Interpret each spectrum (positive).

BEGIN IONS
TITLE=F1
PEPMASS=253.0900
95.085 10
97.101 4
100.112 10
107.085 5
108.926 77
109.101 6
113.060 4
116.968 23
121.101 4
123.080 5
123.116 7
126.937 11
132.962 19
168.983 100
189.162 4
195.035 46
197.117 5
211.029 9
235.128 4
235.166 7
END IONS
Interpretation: Low-mass fragments fit 123.116 C9H15+, 109.101 C8H13+, 95.085 C7H11+. Observed at 36.0 min.

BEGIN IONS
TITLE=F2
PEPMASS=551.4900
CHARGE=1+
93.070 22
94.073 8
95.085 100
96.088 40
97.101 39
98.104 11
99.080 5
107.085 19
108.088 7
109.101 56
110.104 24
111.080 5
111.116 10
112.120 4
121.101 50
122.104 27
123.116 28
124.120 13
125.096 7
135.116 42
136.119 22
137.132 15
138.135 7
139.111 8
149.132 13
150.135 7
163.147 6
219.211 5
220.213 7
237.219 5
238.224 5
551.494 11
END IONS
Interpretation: Low-mass fragments fit 163.147 C12H19+, 149.132 C11H17+, 137.132 C10H17+, 135.116 C10H15+, 125.096 C8H13O+, 123.116 C9H15+, 121.101 C9H13+, 111.116 C8H15+, 111.080 C7H11O+, 109.101 C8H13+, 107.085 C8H11+, 99.080 C6H11O+, 97.101 C7H13+, 95.085 C7H11+, 93.070 C7H9+. Candidate ion formulas, none certain: C37H63N2O+ (score 0.17, explains 66%). Observed at 37.3 min.

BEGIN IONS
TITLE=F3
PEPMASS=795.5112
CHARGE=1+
95.085 6 C7H11+
100.112 4
120.966 23
184.072 16 C9H12O4+•
195.002 10
213.163 5 C16H21+
269.225 9 C20H29+
283.241 4 C21H31+
293.225 13 C22H29+
311.236 35 C22H31O+
313.272 43 C19H37O3+
337.272 53 C21H37O3+
339.289 57 C21H39O3+
359.255 10 C23H35O3+
361.269 5
367.261 33
385.272 8
439.221 5 C23H36O6P+
441.235 9
457.231 73
459.246 100
623.500 20
641.511 5
795.508 6 precursor
END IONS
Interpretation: The ion is C44H76O10P+. Estimated probability 1.00. Observed at 36.1 min.

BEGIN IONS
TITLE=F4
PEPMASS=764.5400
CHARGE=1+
109.101 5 C8H13+
121.101 5 C9H13+
131.085 7 C10H11+
184.072 100 C5H15NO4P+
185.076 7
186.076 5
339.290 18 C21H39O3+
341.247 4 C23H33O2+
547.460 4
623.503 15 C37H70NO4P+•
END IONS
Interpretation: Best ion formula, uncertain: C40H79NO10P+. This scan alone may not settle the call. Estimated probability 0.69. Observed at 35.7 min.

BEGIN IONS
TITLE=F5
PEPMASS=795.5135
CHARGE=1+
95.085 6 C7H11+
109.100 5 C8H13+
131.085 6 C10H11+
157.100 5 C12H13+
171.116 7 C13H15+
183.116 5 C14H15+
184.072 5
185.131 8 C14H17+
197.131 5 C15H17+
199.147 8 C15H19+
211.147 5 C16H19+
213.163 9 C16H21+
225.162 4 C17H21+
227.178 6 C17H23+
269.225 18 C20H29+
283.240 7 C21H31+
293.225 27 C22H29+
311.236 63 C22H31O+
313.272 100 C19H37O3+
327.229 5 C15H36O5P+
367.260 69 C18H40O5P+
367.302 4
385.271 13
459.247 5 C23H40O7P+
623.500 44
641.508 10
795.516 9 precursor
END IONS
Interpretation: C44H76O10P+; most likely C44H77O11P as [M+H-H2O]+. No structure assigned. Class: Glycerophospholipids. Estimated probability 0.96. Observed at 37.1 min.

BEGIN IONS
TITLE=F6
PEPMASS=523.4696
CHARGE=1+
95.085 88 C7H11+
97.101 25 C7H13+
109.101 60 C8H13+
111.116 14 C8H15+
123.116 33 C9H15+
125.132 4 C9H17+
137.132 17 C10H17+
151.147 6 C11H19+
211.205 21 C14H27O+
221.225 4 C16H29+
239.236 15 C16H31O+
523.469 100 precursor
END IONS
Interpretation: Best ion formula, uncertain: C33H63O4+. Observed at 36.4 min.

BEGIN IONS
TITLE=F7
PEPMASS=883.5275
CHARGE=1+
95.085 5 C7H11+
131.086 5 C10H11+
143.085 6 C11H11+
157.101 5 C12H13+
169.100 8 C13H13+
171.116 6 C13H15+
173.132 6 C13H17+
183.116 7 C14H15+
184.071 7
185.130 7
197.131 7 C15H17+
199.147 11 C15H19+
211.148 7 C16H19+
213.162 11
227.177 6
253.195 4
269.225 19 C20H29+
283.018 24
283.243 10
284.027 4
293.226 35 C22H29+
301.960 5
311.236 75 C22H31O+
313.273 100 C19H37O3+
327.234 8
367.260 89
367.301 7
380.747 4
385.271 15
487.968 4
623.500 62
641.515 13
657.663 4
796.497 6
860.106 4
879.300 5
END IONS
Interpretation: Probably PI 38:6, C47H79O13P, as [M+H]+. Estimated probability 0.87. Observed at 35.9 min.

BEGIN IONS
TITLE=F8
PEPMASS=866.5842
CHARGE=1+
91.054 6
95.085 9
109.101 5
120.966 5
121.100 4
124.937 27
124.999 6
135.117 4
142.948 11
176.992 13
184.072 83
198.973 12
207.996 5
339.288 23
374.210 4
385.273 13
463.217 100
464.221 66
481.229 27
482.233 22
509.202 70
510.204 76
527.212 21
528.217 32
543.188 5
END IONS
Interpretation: A weak lead: PS 42:5, C48H84NO10P, [M+H]+. Observed at 34.2 min.

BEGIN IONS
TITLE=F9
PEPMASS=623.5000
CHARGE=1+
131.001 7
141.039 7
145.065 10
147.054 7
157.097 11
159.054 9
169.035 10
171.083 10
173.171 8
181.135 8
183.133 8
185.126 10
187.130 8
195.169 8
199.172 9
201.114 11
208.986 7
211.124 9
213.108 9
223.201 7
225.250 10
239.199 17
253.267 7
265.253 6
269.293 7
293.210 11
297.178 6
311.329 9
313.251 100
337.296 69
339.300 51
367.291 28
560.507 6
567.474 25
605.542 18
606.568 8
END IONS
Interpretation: The ion is C41H67O4+. This scan alone may not settle the call. Observed at 34.7 min.

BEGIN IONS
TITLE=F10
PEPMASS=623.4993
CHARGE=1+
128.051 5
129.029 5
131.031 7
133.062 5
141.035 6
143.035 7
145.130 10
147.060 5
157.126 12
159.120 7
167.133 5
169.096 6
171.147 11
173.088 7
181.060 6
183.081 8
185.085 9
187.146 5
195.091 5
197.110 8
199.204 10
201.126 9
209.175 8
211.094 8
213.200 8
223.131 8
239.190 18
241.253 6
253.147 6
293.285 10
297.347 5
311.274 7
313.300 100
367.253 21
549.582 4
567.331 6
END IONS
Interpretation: The ion is C41H67O4+. This scan alone may not settle the call. Much of the strong signal is not assigned to this ion. Observed at 35.8 min.

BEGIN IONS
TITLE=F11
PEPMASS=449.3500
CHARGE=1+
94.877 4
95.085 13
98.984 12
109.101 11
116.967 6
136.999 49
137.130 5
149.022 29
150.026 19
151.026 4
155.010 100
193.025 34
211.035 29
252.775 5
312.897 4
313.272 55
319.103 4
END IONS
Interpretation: Low-mass fragments fit 109.101 C8H13+, 95.085 C7H11+. Observed at 37.2 min.

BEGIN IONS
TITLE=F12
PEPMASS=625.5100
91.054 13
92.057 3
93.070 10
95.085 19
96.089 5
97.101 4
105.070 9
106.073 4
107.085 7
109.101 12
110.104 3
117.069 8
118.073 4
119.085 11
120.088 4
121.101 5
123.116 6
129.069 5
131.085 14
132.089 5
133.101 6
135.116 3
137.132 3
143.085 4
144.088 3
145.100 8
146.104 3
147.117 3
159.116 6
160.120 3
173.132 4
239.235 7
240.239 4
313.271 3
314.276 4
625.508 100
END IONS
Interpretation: Low-mass fragments fit 173.132 C13H17+, 159.116 C12H15+, 147.117 C11H15+, 145.100 C11H13+, 143.085 C11H11+, 137.132 C10H17+, 135.116 C10H15+, 133.101 C10H13+, 131.085 C10H11+, 129.069 C10H9+, 123.116 C9H15+, 121.101 C9H13+, 119.085 C9H11+, 117.069 C9H9+, 109.101 C8H13+, 107.085 C8H11+, 105.070 C8H9+, 97.101 C7H13+, 95.085 C7H11+, 93.070 C7H9+, 91.054 C7H7+. Possible markers: 91.054 (benzyl or tropylium). Candidate ion formulas, none certain: C36H69N2O6+ (score 0.14, explains 92%). Observed at 36.6 min.

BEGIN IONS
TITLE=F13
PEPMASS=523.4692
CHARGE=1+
95.085 76 C7H11+
97.101 21 C7H13+
109.101 53 C8H13+
111.117 13 C8H15+
123.117 31 C9H15+
125.132 3 C9H17+
137.132 16 C10H17+
151.147 6 C11H19+
193.195 5 C14H25+
211.205 24 C14H27O+
221.226 4 C16H29+
239.236 15 C16H31O+
523.470 100 precursor
END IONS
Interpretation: Best ion formula, uncertain: C33H63O4+. Observed at 35.3 min.

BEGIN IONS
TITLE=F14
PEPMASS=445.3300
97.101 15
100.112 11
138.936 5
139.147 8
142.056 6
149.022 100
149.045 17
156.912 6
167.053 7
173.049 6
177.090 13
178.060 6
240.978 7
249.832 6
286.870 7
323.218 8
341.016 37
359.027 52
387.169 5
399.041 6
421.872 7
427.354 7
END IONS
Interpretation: Likely siloxane background ion. Estimated probability 0.95. Observed at 37.3 min.

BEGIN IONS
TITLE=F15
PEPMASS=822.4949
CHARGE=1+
184.054 4
325.174 8
368.148 26 C21H22NO5+
382.204 9
386.196 19 C22H28NO5+
586.391 100 C32H55N2NaO6+•
587.382 11
588.371 5
604.379 49 C41H50NO3+
605.361 6 C41H49O4+
765.509 6
766.542 34
767.540 4
804.638 18
END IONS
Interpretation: C48H69N3NaO7+; most likely C48H69N3O7 as [M+Na]+. No structure assigned. This scan alone may not settle the call. Estimated probability 0.83. Observed at 34.9 min.
Possible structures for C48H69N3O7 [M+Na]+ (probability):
  CC(C)(C)c1cc(Cn2c(=O)n(Cc3cc(C(C)(C)C)c(O)c(C(C)(C)C)c3)c(=O)n(Cc3cc(C(C)(C)C)c(O)c(C(C)(C)CO)c3)c2=O)cc(C(C)(C)C)c1O (in silico), p=5%
  CC(C)(C)c1cc(Cn2c(=O)n(Cc3cc(C(C)(C)C)c(O)c(C(C)(C)C)c3)c(=O)n(C(O)c3cc(C(C)(C)C)c(O)c(C(C)(C)C)c3)c2=O)cc(C(C)(C)C)c1O (in silico), p=3%
  CC(C)(C)c1cc(Cn2c(=O)n(Cc3cc(C(C)(C)C)c(O)c(C(C)(C)C)c3)c(=O)n(Cc3cc(C(C)(C)C)c(O)c(C(C)(C)C)c3O)c2=O)cc(C(C)(C)C)c1O (in silico), p=3%
  none of these, p=89%

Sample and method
Species: Mus musculus
MS platform: LTQ Orbitrap Velos
Study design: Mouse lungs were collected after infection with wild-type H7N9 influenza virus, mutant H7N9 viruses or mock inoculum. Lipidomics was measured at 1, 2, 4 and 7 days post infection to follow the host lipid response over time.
Sample: material: lung; method: lipidomics LC-MS/MS positive mode, LTQ Orbitrap Velos; time: 4 days
Study: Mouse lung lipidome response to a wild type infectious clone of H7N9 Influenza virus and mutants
Keywords: omics, lipidomics, H7N9
Repository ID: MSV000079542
